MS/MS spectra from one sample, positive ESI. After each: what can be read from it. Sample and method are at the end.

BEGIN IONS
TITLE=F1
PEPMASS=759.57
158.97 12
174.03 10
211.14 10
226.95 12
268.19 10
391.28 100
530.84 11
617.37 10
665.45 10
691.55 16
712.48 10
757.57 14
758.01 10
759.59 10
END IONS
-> Tentative composition C44H80NaO8+. A better scan would help confirm this. Estimated probability 0.76. Retention 10.1 min.

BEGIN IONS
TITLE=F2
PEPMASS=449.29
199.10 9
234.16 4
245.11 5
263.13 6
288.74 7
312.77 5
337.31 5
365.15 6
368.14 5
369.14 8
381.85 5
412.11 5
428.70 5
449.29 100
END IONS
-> Ion formula C24H42NaO6+; adduct and structure open. This ion alone may not settle the call. Retention 5.5 min.

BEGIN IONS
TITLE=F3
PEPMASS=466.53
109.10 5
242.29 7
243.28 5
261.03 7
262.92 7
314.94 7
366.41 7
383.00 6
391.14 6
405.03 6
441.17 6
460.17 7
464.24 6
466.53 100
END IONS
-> Tentative composition C32H68N+. Retention 8.4 min.

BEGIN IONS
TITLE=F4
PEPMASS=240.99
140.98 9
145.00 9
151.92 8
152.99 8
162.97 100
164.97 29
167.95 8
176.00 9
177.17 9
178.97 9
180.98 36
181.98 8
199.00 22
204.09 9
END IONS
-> Likely inorganic or metal-containing ion. A better scan would help confirm this. Estimated probability 0.75. Retention 1.0 min.

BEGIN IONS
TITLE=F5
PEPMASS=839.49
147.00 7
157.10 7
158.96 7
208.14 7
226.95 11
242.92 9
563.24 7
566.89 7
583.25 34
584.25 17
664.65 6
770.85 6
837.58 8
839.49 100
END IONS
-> Tentative composition C46H72NaO12+. Retention 9.0 min.

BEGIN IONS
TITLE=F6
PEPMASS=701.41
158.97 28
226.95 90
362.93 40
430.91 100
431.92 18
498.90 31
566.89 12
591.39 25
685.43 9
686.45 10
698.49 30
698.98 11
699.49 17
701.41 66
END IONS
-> Tentative composition C42H63KO4P+. This ion alone may not settle the call. Retention 12.0 min.

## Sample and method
Species: Cyanobacteria
MS platform: maXis
Preparation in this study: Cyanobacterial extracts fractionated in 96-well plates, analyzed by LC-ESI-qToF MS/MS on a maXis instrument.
Method: LC-ESI-qToF MS/MS, maXis
Dataset: Cyanobacteria
Repository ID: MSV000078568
